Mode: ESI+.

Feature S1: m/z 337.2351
abundant [30-100%] at m/z 127.073 [C5H12NaO2+].
less abundant [10-30%] at m/z 81.071 [C6H9+], 95.086 [C7H11+], 105.070 [C8H9+], 107.086 [C8H11+], 109.102 [C8H13+], 119.049 [C8H7O+].
low abundance [0-10%] at m/z 79.055 [C6H7+], 83.086 [C6H11+], 91.055 [C7H7+], 93.070 [C7H9+], 97.065 [C6H9O+], 97.101 [C7H13+], 99.081 [C6H11O+], 100.113, 111.081 [C7H11O+], 119.086 [C9H11+], 121.101 [C9H13+], 123.042 [C5H8NaO2+], 123.081 [C8H11O+], 123.117 [C9H15+], 133.101 [C10H13+], 135.117 [C10H15+], 137.096 [C9H13O+], 149.095 [C10H13O+], 149.133 [C11H17+], 303.231, 321.241.
Which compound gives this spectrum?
Tentative composition C18H34NaO4+. The call may need more than this one scan. Retention time: 10.9 min.

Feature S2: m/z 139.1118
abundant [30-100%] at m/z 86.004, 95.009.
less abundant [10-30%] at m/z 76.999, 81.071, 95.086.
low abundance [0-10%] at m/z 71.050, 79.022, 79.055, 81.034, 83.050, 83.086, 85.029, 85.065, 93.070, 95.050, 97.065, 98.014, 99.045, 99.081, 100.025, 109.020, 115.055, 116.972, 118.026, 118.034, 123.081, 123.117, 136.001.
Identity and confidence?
Composition C9H15O+; not identified further. Much of the strong signal is not assigned to this ion. Retention time: 10.9 min.

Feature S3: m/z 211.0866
abundant [30-100%] at m/z 211.087 [precursor].
less abundant [10-30%] at m/z 169.076 [C11H9N2+ (loss of C2H2O)], 193.076 [C13H9N2+ (loss of H2O)].
low abundance [0-10%] at m/z 167.061 [C11H7N2+ (loss of C2H4O)], 185.071 [C11H9N2O+ (loss of C2H2)].
What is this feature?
Likely 1-acetyl beta carboline, CC(=O)c1nccc2c1[nH]c1ccccc12 (C13H10N2O, [M+H]+). Retention time: 10.9 min.
Ranked candidates for C13H10N2O [M+H]+: 0.74 1-acetyl beta carboline, CC(=O)c1nccc2c1[nH]c1ccccc12; 0.05 1-(9H-pyrido[3,4-b]indol-4-yl)ethanone, CC(=O)c1cncc2[nH]c3ccccc3c12; 0.21 none of these

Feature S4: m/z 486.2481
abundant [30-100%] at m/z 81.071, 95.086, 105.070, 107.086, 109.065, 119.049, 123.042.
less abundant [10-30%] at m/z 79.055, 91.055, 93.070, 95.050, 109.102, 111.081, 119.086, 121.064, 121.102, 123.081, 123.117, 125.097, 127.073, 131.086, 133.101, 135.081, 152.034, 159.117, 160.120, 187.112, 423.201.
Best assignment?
Tentative formulas, best first: C27H36NO7+, score 0.63. Under C27H36NO7+: peaks explained: 187.112 C13H15O+, 159.117 C12H15+, 152.034 C7H6NO3+, 135.081 C9H11O+, 133.101 C10H13+, 131.086 C10H11+, 125.097 C8H13O+, 123.117 C9H15+, 123.081 C8H11O+, 121.102 C9H13+, 121.064 C8H9O+, 119.086 C9H11+, 119.049 C8H7O+, 111.081 C7H11O+, 109.102 C8H13+, 109.065 C7H9O+, 107.086 C8H11+, 105.070 C8H9+, 95.086 C7H11+, 95.050 C6H7O+, 93.070 C7H9+, 91.055 C7H7+, 81.071 C6H9+, 79.055 C6H7+. Retention time: 10.9 min.

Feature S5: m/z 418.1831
abundant [30-100%] at m/z 105.070 [C8H9+], 119.086 [C9H11+], 121.065 [C8H9O+], 238.105 [C10H17NNaO4+], 270.110 [C14H17NNaO3+], 418.185 [precursor].
less abundant [10-30%] at m/z 91.055 [C7H7+], 93.070 [C7H9+], 95.086 [C7H11+], 107.086 [C8H11+], 109.102 [C8H13+], 119.050 [C8H7O+], 120.089, 135.081 [C9H11O+], 175.074 [C9H12NaO2+], 229.143.
low abundance [0-10%] at m/z 81.070 [C6H9+], 83.050 [C5H7O+], 83.086 [C6H11+], 95.050 [C6H7O+], 97.065 [C6H9O+], 120.081 [C8H10N+], 121.102 [C9H13+], 123.081 [C8H11O+], 129.055 [C6H9O3+], 192.027 [C7H7NNaO4+], 266.102, 383.239.
Identity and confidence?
Likely formula C20H29NO7 ([M+Na]+, ion C20H29NNaO7+). A better scan would help confirm this. Retention time: 10.9 min.

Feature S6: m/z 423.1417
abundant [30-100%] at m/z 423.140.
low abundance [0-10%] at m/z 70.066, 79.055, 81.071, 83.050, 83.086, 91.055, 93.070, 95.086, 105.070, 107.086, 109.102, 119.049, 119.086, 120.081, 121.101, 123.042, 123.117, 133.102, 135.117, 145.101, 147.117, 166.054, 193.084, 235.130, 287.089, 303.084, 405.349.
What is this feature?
Low-mass fragments fit 147.117 C11H15+, 145.101 C11H13+, 135.117 C10H15+, 133.102 C10H13+, 123.117 C9H15+, 121.101 C9H13+, 120.081 C8H10N+, 119.086 C9H11+, 109.102 C8H13+, 107.086 C8H11+, 105.070 C8H9+, 95.086 C7H11+, 93.070 C7H9+, 91.055 C7H7+, 83.086 C6H11+, 83.050 C5H7O+, 81.071 C6H9+, 79.055 C6H7+, 70.066 C4H8N+. Retention time: 11.0 min.

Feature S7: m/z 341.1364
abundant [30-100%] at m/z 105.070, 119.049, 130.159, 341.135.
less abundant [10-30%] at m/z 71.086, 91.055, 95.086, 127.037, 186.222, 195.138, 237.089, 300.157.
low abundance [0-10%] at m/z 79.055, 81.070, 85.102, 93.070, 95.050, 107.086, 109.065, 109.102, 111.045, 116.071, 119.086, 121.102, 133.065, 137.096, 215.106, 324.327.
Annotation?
Low-mass fragments fit 130.159 C8H20N+, 121.102 C9H13+, 119.086 C9H11+, 116.071 C5H10NO2+, 111.045 C6H7O2+, 109.102 C8H13+, 109.065 C7H9O+, 107.086 C8H11+, 105.070 C8H9+, 95.086 C7H11+, 93.070 C7H9+, 91.055 C7H7+, 85.102 C6H13+, 81.070 C6H9+, 79.055 C6H7+, 71.086 C5H11+. Retention time: 11.0 min.

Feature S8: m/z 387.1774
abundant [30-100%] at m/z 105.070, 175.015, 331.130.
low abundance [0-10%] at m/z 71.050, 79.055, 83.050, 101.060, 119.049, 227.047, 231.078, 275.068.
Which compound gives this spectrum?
Tentative formulas, best first: C15H32O9P+, score 0.39; C20H28NaO6+, score 0.26. Low-mass fragments fit 105.070 C8H9+, 83.050 C5H7O+. Retention time: 11.0 min.

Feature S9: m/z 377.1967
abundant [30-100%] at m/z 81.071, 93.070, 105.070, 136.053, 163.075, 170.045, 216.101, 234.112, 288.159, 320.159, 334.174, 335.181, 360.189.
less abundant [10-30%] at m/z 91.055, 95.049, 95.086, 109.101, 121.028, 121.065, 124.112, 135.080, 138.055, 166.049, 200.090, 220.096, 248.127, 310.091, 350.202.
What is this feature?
Low-mass fragments fit 124.112 C8H14N+, 121.065 C8H9O+, 109.101 C8H13+, 105.070 C8H9+, 95.086 C7H11+, 95.049 C6H7O+, 93.070 C7H9+, 91.055 C7H7+, 81.071 C6H9+. Retention time: 11.0 min.

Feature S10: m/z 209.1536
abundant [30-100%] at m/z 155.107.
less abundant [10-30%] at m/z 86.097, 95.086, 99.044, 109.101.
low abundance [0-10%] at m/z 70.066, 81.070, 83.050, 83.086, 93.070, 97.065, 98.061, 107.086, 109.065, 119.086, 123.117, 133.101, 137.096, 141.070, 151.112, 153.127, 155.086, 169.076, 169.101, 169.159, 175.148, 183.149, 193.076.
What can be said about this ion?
Low-mass fragments fit 155.107 C9H15O2+, 137.096 C9H13O+, 109.101 C8H13+, 99.044 C5H7O2+, 95.086 C7H11+, 86.097 C5H12N+, 81.070 C6H9+. Retention time: 11.0 min.

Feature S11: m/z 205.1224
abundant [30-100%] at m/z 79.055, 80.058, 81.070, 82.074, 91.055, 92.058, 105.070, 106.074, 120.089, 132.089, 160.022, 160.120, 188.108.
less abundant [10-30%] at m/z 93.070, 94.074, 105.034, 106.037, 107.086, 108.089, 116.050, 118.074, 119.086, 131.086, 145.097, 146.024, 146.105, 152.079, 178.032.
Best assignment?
Tentative composition C13H17O2+. Much of the strong signal is not assigned to this ion. Retention time: 11.0 min.

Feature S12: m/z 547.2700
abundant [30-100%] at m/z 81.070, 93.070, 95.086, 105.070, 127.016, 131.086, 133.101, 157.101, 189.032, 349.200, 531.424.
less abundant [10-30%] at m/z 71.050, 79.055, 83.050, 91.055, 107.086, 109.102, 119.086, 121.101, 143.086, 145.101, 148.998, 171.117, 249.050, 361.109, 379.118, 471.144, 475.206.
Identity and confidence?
Tentative formulas, best first: C28H44NaO7S+, score 0.29. Low-mass fragments fit 171.117 C13H15+, 157.101 C12H13+, 145.101 C11H13+, 143.086 C11H11+, 133.101 C10H13+, 131.086 C10H11+, 121.101 C9H13+, 119.086 C9H11+, 109.102 C8H13+, 107.086 C8H11+, 105.070 C8H9+, 95.086 C7H11+, 93.070 C7H9+, 91.055 C7H7+, 83.050 C5H7O+, 81.070 C6H9+, 79.055 C6H7+, 71.050 C4H7O+. Retention time: 11.0 min.

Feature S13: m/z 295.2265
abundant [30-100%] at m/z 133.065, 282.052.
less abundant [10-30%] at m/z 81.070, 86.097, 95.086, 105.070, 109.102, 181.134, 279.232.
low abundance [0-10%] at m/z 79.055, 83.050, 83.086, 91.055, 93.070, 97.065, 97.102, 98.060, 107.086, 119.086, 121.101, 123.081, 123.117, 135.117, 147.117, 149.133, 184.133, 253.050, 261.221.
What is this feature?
Low-mass fragments fit 135.117 C10H15+, 123.117 C9H15+, 123.081 C8H11O+, 121.101 C9H13+, 109.102 C8H13+, 107.086 C8H11+, 105.070 C8H9+, 95.086 C7H11+, 93.070 C7H9+, 86.097 C5H12N+, 83.086 C6H11+, 81.070 C6H9+, 79.055 C6H7+. Retention time: 11.0 min.

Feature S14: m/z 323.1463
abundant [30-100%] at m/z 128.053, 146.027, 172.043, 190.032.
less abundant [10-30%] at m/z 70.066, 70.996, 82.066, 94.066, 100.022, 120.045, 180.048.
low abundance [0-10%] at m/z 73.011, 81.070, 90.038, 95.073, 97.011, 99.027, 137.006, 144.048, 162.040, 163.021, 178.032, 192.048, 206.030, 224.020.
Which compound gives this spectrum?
Low-mass fragments fit 94.066 C6H8N+, 82.066 C5H8N+, 70.066 C4H8N+. Retention time: 11.1 min.

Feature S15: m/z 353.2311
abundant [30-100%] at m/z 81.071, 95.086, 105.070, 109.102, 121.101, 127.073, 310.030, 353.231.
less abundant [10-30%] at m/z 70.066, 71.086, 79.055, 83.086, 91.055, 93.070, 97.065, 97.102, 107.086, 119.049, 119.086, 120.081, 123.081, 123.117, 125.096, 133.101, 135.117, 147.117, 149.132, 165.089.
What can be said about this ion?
Low-mass fragments fit 149.132 C11H17+, 147.117 C11H15+, 135.117 C10H15+, 133.101 C10H13+, 125.096 C8H13O+, 123.117 C9H15+, 123.081 C8H11O+, 121.101 C9H13+, 120.081 C8H10N+, 119.086 C9H11+, 109.102 C8H13+, 107.086 C8H11+, 105.070 C8H9+, 97.102 C7H13+, 97.065 C6H9O+, 95.086 C7H11+, 93.070 C7H9+, 91.055 C7H7+, 83.086 C6H11+, 81.071 C6H9+, 79.055 C6H7+, 71.086 C5H11+. Retention time: 11.1 min.

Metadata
Organism listed for the study: Streptomyces
Instrument: Q Exactive
Extract: methanol
Title: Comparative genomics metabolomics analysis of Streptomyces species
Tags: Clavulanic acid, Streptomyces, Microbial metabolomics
